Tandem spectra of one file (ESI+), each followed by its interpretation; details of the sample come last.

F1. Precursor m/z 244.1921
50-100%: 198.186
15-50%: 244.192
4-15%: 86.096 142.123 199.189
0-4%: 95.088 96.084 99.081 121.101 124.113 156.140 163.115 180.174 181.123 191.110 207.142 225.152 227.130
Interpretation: C13H26NO3+; most likely C13H25NO3 as [M+H]+. No structure assigned. Likely class: Carboxylic acids and derivatives. This scan alone may not settle the call. Eluted at 179 s.
Peak formulas, by exact mass: 142.123 C8H16NO+ loss of C5H10O2; 198.186 C12H24NO+ loss of CH2O2; 244.192 C13H26NO3+ precursor

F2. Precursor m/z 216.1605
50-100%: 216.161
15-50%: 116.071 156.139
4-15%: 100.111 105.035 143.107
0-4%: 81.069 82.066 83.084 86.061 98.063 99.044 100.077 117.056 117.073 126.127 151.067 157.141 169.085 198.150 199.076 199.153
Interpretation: C11H22NO3+; most likely C11H21NO3 as [M+H]+. No structure assigned. Eluted at 180 s.
Peak formulas, by exact mass: 81.069 C6H9+ loss of C5H13NO3; 82.066 C5H8N+ loss of C6H14O3; 86.061 C4H8NO+ loss of C7H14O2; 99.044 C5H7O2+ loss of C6H15NO; 100.077 C5H10NO+ loss of C6H12O2; 116.071 C5H10NO2+ loss of C6H12O; 117.056 C5H9O3+ loss of C6H13N; 126.127 C8H16N+ loss of C3H6O3; 143.107 C8H15O2+ loss of C3H7NO; 156.139 C9H18NO+ loss of C2H4O2; 198.150 C11H20NO2+ loss of H2O; 216.161 C11H22NO3+ precursor

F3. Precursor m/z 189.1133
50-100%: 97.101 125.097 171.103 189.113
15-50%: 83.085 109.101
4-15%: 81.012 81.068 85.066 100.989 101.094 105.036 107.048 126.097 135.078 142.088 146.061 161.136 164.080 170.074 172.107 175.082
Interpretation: C9H17O4+; most likely C9H16O4 as [M+H]+. No structure assigned. Likely class: Fatty Acyls. Eluted at 180 s.
Structure candidates for C9H16O4 [M+H]+, most likely first: Azelaic acid, O=C(O)CCCCCCCC(=O)O (10%); none of these (90%)
Peak formulas, by exact mass: 83.085 C6H11+ loss of C3H6O4; 85.066 C5H9O+ loss of C4H8O3; 97.101 C7H13+ loss of C2H4O4; 109.101 C8H13+ loss of CH4O4; 125.097 C8H13O+ loss of CH2O2 + H2O; 171.103 C9H15O3+ loss of H2O; 189.113 C9H17O4+ precursor

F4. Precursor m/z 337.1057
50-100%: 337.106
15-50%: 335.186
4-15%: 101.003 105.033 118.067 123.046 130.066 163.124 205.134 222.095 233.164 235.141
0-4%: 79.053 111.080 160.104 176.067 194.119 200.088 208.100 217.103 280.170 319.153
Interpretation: Ion formula C18H18NaO5+; adduct and structure open. Another ion of the same compound would help confirm this. Eluted at 180 s.

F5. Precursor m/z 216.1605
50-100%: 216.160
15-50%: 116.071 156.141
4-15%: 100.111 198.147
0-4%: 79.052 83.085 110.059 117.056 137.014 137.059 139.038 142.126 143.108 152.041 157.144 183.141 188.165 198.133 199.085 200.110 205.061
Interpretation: C11H22NO3+; most likely C11H21NO3 as [M+H]+. No structure assigned. Eluted at 181 s.

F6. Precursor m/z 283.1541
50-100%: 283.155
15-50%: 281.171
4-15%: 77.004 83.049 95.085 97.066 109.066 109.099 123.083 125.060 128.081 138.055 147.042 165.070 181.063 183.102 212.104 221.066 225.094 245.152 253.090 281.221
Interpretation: Ion formula probably C15H23O5+. This scan alone may not settle the call. Eluted at 181 s.

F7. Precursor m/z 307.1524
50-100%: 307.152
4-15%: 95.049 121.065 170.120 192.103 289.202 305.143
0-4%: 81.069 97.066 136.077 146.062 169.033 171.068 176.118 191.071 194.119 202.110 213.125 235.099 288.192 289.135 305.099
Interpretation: Ion formula probably C15H24NaO5+. This scan alone may not settle the call. Eluted at 182 s.

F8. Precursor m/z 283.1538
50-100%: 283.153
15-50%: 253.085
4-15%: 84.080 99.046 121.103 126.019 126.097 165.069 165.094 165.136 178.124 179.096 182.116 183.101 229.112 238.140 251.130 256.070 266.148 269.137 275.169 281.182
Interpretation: No formula scored well. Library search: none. Eluted at 182 s.

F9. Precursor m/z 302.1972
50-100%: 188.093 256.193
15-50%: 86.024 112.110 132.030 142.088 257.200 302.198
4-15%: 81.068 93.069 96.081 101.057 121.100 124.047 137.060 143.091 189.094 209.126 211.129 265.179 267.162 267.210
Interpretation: C15H28NO5+; most likely C15H27NO5 as [M+H]+. No structure assigned. Eluted at 183 s.
Peak formulas, by exact mass: 86.024 C3H4NO2+; 96.081 C6H10N+; 132.030 C4H6NO4+ loss of C11H22O; 137.060 C8H9O2+ loss of C7H19NO3; 188.093 C8H14NO4+ loss of C7H14O; 256.193 C14H26NO3+ loss of CH2O2; 302.198 C15H28NO5+ precursor

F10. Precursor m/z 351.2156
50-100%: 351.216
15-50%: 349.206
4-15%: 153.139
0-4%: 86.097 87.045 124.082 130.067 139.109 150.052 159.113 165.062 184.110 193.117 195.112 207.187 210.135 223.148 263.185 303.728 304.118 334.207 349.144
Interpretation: Fragments with one fitting formula: 153.139 C9H17N2+, 87.045 C4H7O2+, 86.097 C5H12N+. No formula scored well. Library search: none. Eluted at 184 s.

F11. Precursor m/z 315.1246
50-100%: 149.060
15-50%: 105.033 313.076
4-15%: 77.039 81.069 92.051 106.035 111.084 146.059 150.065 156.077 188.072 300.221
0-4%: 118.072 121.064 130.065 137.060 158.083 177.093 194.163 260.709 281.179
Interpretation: [M+H]+ of C18H18O5; best candidate, uncertain: Diethylene glycol dibenzoate, O=C(OCCOCCOC(=O)c1ccccc1)c1ccccc1. Eluted at 188 s.
Structure candidates for C18H18O5 [M+H]+, most likely first: Diethylene glycol dibenzoate, O=C(OCCOCCOC(=O)c1ccccc1)c1ccccc1 (52%); none of these (48%)
Peak formulas, by exact mass: 77.039 C6H5+; 105.033 C7H5O+; 149.060 C9H9O2+ loss of C9H10O3

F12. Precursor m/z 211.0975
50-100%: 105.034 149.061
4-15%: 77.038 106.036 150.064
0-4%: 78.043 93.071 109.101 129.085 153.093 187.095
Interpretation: C11H15O4+; most likely C11H14O4 as [M+H]+. No structure assigned. This scan alone may not settle the call. Eluted at 191 s.
Structure candidates for C11H14O4 [M+H]+, most likely first: 2-(2-Hydroxyethoxy)ethyl benzoate, O=C(OCCOCCO)c1ccccc1 (35%); 2-(methoxymethoxy)ethyl benzoate, COCOCCOC(=O)c1ccccc1 (18%); none of these (47%)
Peak formulas, by exact mass: 77.038 C6H5+ loss of C5H10O4; 105.034 C7H5O+ loss of C4H10O3; 149.061 C9H9O2+ loss of C2H6O2

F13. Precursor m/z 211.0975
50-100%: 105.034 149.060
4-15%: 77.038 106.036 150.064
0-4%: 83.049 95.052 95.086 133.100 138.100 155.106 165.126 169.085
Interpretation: [M+H]+ of C11H14O4, probably 2-(2-Hydroxyethoxy)ethyl benzoate, O=C(OCCOCCO)c1ccccc1. Eluted at 192 s.
Structure candidates for C11H14O4 [M+H]+, most likely first: 2-(2-Hydroxyethoxy)ethyl benzoate, O=C(OCCOCCO)c1ccccc1 (74%); none of these (26%)
Peak formulas, by exact mass: 77.038 C6H5+ phenyl; 105.034 C7H5O+ benzoyl; 149.060 C9H9O2+ (*CCOC(=O)c1ccccc1)

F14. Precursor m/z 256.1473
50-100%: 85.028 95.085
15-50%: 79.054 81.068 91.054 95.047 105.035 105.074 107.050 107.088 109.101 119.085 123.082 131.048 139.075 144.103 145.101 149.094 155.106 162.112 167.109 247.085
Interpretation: Fragments with one fitting formula: 119.085 C9H11+, 107.050 C7H7O+, 95.085 C7H11+, 91.054 C7H7+, 79.054 C6H7+. No formula scored well. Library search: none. Eluted at 192 s.

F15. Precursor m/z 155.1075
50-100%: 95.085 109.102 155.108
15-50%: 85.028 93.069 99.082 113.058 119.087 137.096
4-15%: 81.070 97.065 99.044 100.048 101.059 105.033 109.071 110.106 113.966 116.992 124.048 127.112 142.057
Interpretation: C9H15O2+; most likely C9H14O2 as [M+H]+. No structure assigned. This scan alone may not settle the call. Eluted at 193 s.
Peak formulas, by exact mass: 81.070 C6H9+ loss of C3H6O2; 95.085 C7H11+ loss of C2H4O2; 97.065 C6H9O+ loss of C3H6O; 99.044 C5H7O2+ loss of C4H8; 99.082 C6H11O+ loss of C3H4O; 101.059 C5H9O2+ loss of C4H6; 109.102 C8H13+ loss of CH2O2; 119.087 C9H11+ loss of 2 H2O; 127.112 C8H15O+ loss of CO; 137.096 C9H13O+ loss of H2O; 155.108 C9H15O2+ precursor

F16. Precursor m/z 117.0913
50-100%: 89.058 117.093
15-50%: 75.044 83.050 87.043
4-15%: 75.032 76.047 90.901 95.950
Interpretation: Ion formula C6H13O2+; adduct and structure open. This scan alone may not settle the call. Eluted at 194 s.

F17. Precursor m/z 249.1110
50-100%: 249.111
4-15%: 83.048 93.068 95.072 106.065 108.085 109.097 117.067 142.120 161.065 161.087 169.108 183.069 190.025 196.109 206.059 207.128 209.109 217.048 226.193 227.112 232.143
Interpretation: Ion formula probably C12H18NaO4+. This scan alone may not settle the call. Eluted at 196 s.

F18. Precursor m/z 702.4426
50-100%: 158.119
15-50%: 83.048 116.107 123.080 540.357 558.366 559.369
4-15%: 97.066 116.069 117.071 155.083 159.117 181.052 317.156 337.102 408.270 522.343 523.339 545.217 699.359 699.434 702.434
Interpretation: Ion formula probably C36H64NO12+. Eluted at 196 s.
Peak formulas, by exact mass: 97.066 C6H9O+; 116.107 C6H14NO+; 117.071 C9H9+; 158.119 C8H16NO2+; 159.117 C12H15+; 181.052 C12H7NO+•; 522.343 C29H48NO7+ loss of C7H16O5; 540.357 C29H50NO8+ loss of C7H14O4; 558.366 C29H52NO9+ loss of C7H12O3

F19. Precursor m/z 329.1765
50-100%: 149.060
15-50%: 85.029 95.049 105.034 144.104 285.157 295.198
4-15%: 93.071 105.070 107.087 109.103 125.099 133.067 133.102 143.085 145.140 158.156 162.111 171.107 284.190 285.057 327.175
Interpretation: C20H25O4+; most likely C20H24O4 as [M+H]+. No structure assigned. Eluted at 196 s.
Peak formulas, by exact mass: 85.029 C4H5O2+; 93.071 C7H9+; 95.049 C6H7O+; 105.034 C7H5O+; 105.070 C8H9+; 107.087 C8H11+; 133.102 C10H13+ loss of C10H12O4; 149.060 C9H9O2+ loss of C11H16O2

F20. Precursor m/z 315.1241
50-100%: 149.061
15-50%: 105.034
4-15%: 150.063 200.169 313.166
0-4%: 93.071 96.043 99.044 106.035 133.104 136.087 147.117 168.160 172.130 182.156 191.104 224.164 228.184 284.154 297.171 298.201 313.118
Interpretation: C18H19O5+; most likely C18H18O5 as [M+H]+. No structure assigned. This scan alone may not settle the call. Eluted at 196 s.
Structure candidates for C18H18O5 [M+H]+, most likely first: Diethylene glycol dibenzoate, O=C(OCCOCCOC(=O)c1ccccc1)c1ccccc1 (39%); none of these (61%)
Peak formulas, by exact mass: 105.034 C7H5O+; 149.061 C9H9O2+ loss of C9H10O3

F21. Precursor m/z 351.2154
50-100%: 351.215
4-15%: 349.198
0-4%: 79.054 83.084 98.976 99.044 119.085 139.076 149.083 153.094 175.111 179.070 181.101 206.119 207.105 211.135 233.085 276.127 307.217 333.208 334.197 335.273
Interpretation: Ion formula probably C18H32NaO5+. This scan alone may not settle the call. Eluted at 196 s.

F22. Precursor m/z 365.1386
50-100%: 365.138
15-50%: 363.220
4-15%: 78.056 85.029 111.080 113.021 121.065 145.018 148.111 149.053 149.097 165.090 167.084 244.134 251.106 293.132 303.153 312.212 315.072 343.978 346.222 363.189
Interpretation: Ion formula probably C20H22NaO5+. This scan alone may not settle the call. Eluted at 198 s.

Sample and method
Species: Homo sapiens
Acquired on: maXis
Material: stool
Extract: ethanol extraction
Recent antibiotic use: <1 week
Clinical group: rotavirus vaccine non-responder
Study: CMI - UVA Fecal Metabolomics 10.11.2018
